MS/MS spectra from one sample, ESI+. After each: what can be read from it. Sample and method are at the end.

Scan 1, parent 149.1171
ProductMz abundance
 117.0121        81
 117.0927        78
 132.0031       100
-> Tentative composition C7H17O3+. A better scan would help confirm this. Retention 1.5 min.

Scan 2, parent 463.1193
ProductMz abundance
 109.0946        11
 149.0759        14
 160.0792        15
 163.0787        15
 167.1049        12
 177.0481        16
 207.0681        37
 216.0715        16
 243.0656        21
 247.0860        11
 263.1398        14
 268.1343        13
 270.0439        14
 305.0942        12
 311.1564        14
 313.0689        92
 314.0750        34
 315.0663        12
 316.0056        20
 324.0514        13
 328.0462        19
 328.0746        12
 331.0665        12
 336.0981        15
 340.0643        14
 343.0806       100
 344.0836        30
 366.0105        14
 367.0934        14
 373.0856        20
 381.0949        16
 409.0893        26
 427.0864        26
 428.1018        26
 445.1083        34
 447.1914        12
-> Candidate ion formulas, none certain: C18H27N2O8S2+ (95% of fragment height). Neutral losses: H2O to 445.1083, 3 H2O to 409.0893. Retention 2.2 min.

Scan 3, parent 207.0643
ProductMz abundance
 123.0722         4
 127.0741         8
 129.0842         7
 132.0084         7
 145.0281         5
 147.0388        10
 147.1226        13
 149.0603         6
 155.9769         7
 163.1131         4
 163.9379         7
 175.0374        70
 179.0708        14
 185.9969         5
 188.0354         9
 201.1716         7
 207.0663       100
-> Likely formula C11H10O4 ([M+H]+, ion C11H11O4+). Retention 3.3 min.
Ranked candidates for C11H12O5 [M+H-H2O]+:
Sinapic acid, COc1cc(C=CC(=O)O)cc(OC)c1O: 0.13
something else: 0.87
Peaks:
m/z 207.0663 C11H11O4+ precursor
m/z 179.0708 C10H11O3+ (CO lost)
m/z 175.0374 C10H7O3+ (CH4O lost)
m/z 149.0603 C9H9O2+ (C2H2O2 lost)
m/z 145.0281 C9H5O2+ (C2H6O2 lost)

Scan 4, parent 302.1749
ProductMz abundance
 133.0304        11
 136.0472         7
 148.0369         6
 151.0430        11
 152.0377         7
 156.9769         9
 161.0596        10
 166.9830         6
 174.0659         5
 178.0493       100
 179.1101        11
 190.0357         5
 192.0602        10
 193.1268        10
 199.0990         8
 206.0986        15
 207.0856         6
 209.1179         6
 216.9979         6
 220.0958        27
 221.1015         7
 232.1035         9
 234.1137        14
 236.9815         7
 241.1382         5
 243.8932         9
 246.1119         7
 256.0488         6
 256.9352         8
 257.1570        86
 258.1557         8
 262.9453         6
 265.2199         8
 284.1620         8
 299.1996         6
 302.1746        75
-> Likely formula C18H23NO3 ([M+H]+, ion C18H24NO3+). Retention 6.7 min.
Peaks:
m/z 302.1746 C18H24NO3+ precursor
m/z 284.1620 C18H22NO2+ (H2O lost)
m/z 246.1119 C14H16NO3+ (C4H8 lost)
m/z 234.1137 C13H16NO3+ (C5H8 lost)
m/z 220.0958 C12H14NO3+ (C6H10 lost)
m/z 209.1179 C12H17O3+ (C6H7N lost)
m/z 178.0493 C9H8NO3+ (C9H16 lost)
m/z 161.0596 C10H9O2+ (C8H15NO lost)

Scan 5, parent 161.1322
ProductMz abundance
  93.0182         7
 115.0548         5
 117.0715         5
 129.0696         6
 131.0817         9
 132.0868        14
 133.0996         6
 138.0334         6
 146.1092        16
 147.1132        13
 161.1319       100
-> Tentative composition C12H17+. Retention 8.3 min.

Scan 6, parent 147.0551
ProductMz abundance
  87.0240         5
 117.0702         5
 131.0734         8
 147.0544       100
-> Tentative composition C8H7N2O+. Retention 8.3 min.

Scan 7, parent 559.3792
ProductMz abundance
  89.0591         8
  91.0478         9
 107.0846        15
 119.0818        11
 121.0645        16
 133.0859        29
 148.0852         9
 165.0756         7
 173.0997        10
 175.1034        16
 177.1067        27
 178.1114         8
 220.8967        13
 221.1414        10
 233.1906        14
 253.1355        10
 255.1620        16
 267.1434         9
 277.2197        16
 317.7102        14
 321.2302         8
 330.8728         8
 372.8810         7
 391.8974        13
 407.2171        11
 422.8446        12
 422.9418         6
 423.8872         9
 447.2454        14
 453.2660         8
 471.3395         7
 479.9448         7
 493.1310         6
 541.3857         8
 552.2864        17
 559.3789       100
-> Tentative composition C30H55O9+. A better scan would help confirm this. Some main peaks are unassigned, so the spectrum may be mixed. Retention 8.3 min.

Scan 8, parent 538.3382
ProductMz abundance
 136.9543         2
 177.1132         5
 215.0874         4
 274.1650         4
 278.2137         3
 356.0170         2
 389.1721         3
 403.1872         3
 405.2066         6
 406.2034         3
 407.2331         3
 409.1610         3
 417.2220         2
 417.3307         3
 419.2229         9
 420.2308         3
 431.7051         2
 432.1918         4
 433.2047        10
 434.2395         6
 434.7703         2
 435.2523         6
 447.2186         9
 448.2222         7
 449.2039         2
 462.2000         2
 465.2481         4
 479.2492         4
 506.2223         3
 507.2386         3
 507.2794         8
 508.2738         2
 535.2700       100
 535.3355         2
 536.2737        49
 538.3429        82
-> Likely siloxane background ion. A better scan would help confirm this. Retention 10.2 min.

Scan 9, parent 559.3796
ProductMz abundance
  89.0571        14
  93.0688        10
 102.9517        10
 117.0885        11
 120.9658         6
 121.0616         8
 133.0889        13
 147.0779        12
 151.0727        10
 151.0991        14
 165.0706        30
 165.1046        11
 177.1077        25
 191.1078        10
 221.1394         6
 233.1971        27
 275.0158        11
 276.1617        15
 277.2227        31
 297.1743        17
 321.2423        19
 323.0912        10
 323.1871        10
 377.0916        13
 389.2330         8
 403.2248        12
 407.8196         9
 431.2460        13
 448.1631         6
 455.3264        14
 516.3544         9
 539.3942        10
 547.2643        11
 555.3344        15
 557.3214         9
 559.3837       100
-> Tentative composition C30H55O9+. A better scan would help confirm this. Some main peaks are unassigned, so the spectrum may be mixed. Retention 10.4 min.

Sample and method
Sample origin: Citrus sinensis
Acquired on: maXis 4G
Material: leaf
Extract: ethanol (100%)
Data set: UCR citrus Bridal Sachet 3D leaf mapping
